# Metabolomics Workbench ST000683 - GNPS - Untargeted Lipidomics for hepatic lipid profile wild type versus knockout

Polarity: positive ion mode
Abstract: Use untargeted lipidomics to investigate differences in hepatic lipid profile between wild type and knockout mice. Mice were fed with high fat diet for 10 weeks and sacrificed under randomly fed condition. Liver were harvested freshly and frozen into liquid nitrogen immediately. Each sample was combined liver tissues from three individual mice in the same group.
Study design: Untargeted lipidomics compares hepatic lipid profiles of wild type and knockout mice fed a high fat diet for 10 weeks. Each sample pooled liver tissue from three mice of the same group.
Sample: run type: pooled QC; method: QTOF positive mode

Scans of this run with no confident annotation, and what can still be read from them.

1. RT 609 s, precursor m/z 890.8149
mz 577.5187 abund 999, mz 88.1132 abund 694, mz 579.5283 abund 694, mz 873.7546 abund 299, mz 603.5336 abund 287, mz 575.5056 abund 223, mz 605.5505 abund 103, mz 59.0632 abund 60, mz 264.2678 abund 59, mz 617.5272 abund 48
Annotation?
Ion formula C56H108NO6+; adduct and structure open.

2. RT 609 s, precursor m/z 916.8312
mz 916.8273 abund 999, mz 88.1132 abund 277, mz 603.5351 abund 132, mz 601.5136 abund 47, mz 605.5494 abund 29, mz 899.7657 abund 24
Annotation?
Ion formula C58H110NO6+; adduct and structure open. A better scan would help confirm this.

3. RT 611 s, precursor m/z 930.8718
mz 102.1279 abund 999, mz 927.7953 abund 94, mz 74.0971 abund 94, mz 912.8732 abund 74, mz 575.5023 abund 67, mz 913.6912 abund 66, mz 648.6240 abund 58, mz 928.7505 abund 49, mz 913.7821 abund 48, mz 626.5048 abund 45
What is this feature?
By mass alone: 102.1279 C6H16N+, 74.0971 C4H12N+.

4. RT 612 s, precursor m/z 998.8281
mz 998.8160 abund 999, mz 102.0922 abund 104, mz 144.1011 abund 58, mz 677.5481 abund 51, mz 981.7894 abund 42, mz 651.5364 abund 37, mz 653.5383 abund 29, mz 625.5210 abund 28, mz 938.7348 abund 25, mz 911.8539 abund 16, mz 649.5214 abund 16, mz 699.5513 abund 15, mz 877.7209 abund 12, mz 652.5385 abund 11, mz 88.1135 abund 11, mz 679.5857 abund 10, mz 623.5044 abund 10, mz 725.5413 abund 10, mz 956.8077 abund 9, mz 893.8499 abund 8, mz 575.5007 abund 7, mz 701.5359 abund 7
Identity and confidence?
By mass alone: 102.0922 C5H12NO+.

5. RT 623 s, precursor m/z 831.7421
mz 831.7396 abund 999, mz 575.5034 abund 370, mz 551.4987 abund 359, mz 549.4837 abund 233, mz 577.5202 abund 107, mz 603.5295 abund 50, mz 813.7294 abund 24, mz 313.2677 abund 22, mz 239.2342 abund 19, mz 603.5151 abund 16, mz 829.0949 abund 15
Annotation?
Ion formula C53H99O6+; adduct and structure open. Another ion of the same compound would help confirm this.

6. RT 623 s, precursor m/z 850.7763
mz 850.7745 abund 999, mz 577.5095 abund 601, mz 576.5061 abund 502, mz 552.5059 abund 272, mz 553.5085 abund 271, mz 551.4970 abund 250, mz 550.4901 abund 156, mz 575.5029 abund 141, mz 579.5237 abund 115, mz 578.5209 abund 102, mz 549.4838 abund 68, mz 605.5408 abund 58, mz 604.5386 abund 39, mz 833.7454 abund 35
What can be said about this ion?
Ion formula C53H102NO6+; adduct and structure open. What was isolated is the M+2 isotope of that ion.

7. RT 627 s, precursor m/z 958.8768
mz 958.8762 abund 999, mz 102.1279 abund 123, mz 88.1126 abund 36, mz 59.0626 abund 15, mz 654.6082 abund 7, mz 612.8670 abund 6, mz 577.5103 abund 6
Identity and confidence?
Ion formula probably C61H116NO6+. Confidence 0.59.

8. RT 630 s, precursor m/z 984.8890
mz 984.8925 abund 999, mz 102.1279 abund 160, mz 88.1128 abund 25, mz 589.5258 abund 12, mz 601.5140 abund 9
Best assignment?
Ion formula probably C63H118NO6+. Class: Glycerolipids. Confidence 0.87.

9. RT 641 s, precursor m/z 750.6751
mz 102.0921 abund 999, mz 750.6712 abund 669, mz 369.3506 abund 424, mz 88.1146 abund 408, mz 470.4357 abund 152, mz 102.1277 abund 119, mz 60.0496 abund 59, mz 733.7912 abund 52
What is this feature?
By mass alone: 102.1277 C6H16N+, 102.0921 C5H12NO+.

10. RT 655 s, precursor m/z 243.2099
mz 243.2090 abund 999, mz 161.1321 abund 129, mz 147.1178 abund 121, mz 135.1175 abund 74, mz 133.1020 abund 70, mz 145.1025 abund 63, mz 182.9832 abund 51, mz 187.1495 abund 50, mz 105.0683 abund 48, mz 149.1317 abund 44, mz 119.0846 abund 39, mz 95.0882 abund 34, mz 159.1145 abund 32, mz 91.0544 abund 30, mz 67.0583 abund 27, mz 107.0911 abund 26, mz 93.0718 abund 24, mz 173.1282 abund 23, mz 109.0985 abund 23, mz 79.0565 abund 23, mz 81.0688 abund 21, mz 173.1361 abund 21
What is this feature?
By mass alone: 161.1321 C12H17+, 149.1317 C11H17+, 135.1175 C10H15+, 133.1020 C10H13+, 91.0544 C7H7+. Often a marker: 91.0544 (benzyl or tropylium); isomers are possible.

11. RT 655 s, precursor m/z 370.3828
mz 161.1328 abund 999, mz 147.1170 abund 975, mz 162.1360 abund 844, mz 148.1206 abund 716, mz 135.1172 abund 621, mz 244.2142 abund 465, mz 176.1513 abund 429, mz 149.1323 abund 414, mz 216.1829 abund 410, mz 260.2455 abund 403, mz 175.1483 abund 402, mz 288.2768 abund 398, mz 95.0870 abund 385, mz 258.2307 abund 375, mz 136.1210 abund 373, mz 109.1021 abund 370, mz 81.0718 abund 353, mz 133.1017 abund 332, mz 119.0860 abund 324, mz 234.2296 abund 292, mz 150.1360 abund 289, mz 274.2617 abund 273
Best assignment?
By mass alone: 161.1328 C12H17+, 149.1323 C11H17+, 147.1170 C11H15+, 135.1172 C10H15+, 133.1017 C10H13+, 119.0860 C9H11+.

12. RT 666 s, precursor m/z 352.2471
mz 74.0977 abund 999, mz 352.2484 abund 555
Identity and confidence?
Ion formula C20H34NO4+; adduct and structure open. A better scan would help confirm this.

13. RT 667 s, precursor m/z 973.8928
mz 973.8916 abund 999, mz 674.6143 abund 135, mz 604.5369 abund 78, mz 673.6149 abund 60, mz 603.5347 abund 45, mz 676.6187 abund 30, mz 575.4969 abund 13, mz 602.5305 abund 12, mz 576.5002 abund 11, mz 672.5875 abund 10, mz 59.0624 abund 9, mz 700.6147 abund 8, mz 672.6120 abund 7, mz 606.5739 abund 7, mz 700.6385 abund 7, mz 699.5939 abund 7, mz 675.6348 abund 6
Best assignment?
Ion formula probably C62H118NO6+. What was isolated is the M+1 isotope of that ion.

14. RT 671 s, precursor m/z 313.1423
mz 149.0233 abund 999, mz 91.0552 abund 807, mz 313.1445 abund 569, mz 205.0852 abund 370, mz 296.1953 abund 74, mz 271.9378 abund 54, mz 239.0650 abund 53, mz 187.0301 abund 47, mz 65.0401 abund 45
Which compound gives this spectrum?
Ion formula probably C19H21O4+. This spectrum alone may not be enough to confirm it. Confidence 0.55.
Assigned peaks: 91.0552: C7H7+; 149.0233: C8H5O3+; 205.0852: C12H13O3+; 313.1445: C19H21O4+ precursor
Structure candidates for C19H20O4 [M+H]+, most likely first: 0.40 Benzyl butyl phthalate, CCCCOC(=O)c1ccccc1C(=O)OCc1ccccc1; 0.60 not listed

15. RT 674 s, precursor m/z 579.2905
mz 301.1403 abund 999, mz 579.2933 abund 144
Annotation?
Ion formula probably C32H44NaO8+. A better scan would help confirm this. Confidence 0.86.
Assigned peaks: 301.1403: C16H22NaO4+; 579.2933: C32H44NaO8+ precursor

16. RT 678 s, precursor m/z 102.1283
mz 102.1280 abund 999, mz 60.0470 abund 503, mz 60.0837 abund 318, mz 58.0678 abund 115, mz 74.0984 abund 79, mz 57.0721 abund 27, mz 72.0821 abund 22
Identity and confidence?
Ion formula probably C6H16N+.

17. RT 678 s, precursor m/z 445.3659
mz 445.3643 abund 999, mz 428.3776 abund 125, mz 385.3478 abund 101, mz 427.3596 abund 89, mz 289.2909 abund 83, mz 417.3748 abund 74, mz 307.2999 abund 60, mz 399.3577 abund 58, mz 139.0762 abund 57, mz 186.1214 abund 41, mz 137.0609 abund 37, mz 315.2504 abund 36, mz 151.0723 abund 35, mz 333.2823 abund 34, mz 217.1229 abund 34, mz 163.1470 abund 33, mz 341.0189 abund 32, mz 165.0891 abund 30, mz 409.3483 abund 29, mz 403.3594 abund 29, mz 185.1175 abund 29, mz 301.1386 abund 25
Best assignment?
By mass alone: 139.0762 C8H11O2+.

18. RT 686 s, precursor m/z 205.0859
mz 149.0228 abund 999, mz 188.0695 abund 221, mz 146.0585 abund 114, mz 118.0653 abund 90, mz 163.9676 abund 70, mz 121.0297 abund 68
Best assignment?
[M+H-H2O]+ of C12H14O4; best candidate, uncertain: Monobutyl phthalate, CCCCOC(=O)c1ccccc1C(=O)O. Class: Benzene and substituted derivatives. A better scan would help confirm this. Confidence 0.65.
Assigned peaks: 149.0228: C8H5O3+ loss of C4H8
Structure candidates for C12H14O4 [M+H-H2O]+, most likely first: 0.65 Monobutyl phthalate, CCCCOC(=O)c1ccccc1C(=O)O; 0.35 not listed

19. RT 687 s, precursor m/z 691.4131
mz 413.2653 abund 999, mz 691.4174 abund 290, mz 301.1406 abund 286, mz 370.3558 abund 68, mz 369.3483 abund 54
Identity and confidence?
Ion formula probably C40H60NaO8+. Confidence 0.68.
Assigned peaks: 301.1406: C16H22NaO4+; 413.2653: C24H38NaO4+; 691.4174: C40H60NaO8+ precursor

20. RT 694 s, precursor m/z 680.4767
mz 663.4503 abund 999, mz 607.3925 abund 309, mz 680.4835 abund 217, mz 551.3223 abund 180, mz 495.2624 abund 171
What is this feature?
[M+NH4]+ of C42H63O4P; probably Tris(2,4-di-tert-butylphenyl)phosphate, CC(C)(C)c1ccc(OP(=O)(Oc2ccc(C(C)(C)C)cc2C(C)(C)C)Oc2ccc(C(C)(C)C)cc2C(C)(C)C)c(C(C)(C)C)c1 or a near isomer. Class: Organic phosphoric acids and derivatives. Confidence 0.78.
Assigned peaks: 607.3925: C38H56O4P+ loss of C4H11N; 663.4503: C42H64O4P+ loss of NH3; 680.4835: C42H67NO4P+ precursor
Structure candidates for C42H63O4P [M+NH4]+, most likely first: 0.36 Tris(2,4-di-tert-butylphenyl)phosphate, CC(C)(C)c1ccc(OP(=O)(Oc2ccc(C(C)(C)C)cc2C(C)(C)C)Oc2ccc(C(C)(C)C)cc2C(C)(C)C)c(C(C)(C)C)c1; 0.04 tris(3,5-ditert-butylphenyl) phosphate, CC(C)(C)c1cc(OP(=O)(Oc2cc(C(C)(C)C)cc(C(C)(C)C)c2)Oc2cc(C(C)(C)C)cc(C(C)(C)C)c2)cc(C(C)(C)C)c1; 0.60 not listed

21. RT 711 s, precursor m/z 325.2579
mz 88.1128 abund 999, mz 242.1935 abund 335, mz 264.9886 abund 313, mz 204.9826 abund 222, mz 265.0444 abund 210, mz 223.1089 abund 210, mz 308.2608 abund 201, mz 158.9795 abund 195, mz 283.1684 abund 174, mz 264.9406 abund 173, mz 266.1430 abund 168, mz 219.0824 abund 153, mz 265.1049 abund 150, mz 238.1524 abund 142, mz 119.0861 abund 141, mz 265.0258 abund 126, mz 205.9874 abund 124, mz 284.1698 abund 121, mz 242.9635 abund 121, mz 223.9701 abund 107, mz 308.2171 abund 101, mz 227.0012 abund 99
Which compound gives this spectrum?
By mass alone: 119.0861 C9H11+, 88.1128 C5H14N+.

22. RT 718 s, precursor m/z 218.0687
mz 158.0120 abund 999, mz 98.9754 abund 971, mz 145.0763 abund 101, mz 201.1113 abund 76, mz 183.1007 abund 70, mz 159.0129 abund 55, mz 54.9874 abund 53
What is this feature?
Likely calcium adduct ion: CaC7H16NO4+. Confidence 0.62.
